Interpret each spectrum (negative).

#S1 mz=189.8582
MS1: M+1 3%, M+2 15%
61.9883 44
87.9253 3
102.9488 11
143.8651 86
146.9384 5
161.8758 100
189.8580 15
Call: Likely inorganic or metal-containing ion. (p = 0.80). Observed at 378 s. CE 57.

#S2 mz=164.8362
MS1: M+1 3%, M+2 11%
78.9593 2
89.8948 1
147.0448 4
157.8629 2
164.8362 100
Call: Likely inorganic or metal-containing ion. This scan alone may not settle the call. (p = 0.78). Observed at 378 s. CE 57.

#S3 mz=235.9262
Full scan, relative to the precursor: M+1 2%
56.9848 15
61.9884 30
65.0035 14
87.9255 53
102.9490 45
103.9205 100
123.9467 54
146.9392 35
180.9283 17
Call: Likely inorganic or metal-containing ion. (p = 0.80). Observed at 379 s. CE 57.

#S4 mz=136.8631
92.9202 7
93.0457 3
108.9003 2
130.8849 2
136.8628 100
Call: Likely inorganic or metal-containing ion. This scan alone may not settle the call. (p = 0.78). Observed at 379 s. CE 57.

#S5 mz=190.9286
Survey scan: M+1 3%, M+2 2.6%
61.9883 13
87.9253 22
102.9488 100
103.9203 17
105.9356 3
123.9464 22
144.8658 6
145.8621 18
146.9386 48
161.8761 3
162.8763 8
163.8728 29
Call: Likely inorganic or metal-containing ion. (p = 0.80). Observed at 379 s. CE 57.

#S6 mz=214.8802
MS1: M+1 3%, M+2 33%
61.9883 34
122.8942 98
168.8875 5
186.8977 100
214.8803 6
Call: Likely inorganic or metal-containing ion. (p = 0.80). Observed at 380 s. CE 57.

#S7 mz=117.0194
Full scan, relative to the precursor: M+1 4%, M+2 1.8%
72.0092 3
73.0296 100 C3H5O2- loss of CO2
74.0249 3
99.0089 10 C4H3O3- loss of H2O
99.9259 45
117.0194 21 C4H5O4- (precursor)
Call: Likely Succinic acid, O=C(O)CCC(=O)O (C4H6O4, [M-H]-). (p = 0.75). Observed at 380 s. CE 57.
Possible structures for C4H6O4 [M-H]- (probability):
  Succinic acid, O=C(O)CCC(=O)O (75%)
  not listed (25%)

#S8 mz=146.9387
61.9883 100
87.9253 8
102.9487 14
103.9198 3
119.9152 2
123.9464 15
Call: Likely inorganic or metal-containing ion. (p = 0.80) The spectrum may be mixed. Observed at 381 s. CE 57.

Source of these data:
Species named by the depositors: Eggerthella lenta
Mass spectrometer: Thermo Q Exactive HF hybrid Orbitrap
Run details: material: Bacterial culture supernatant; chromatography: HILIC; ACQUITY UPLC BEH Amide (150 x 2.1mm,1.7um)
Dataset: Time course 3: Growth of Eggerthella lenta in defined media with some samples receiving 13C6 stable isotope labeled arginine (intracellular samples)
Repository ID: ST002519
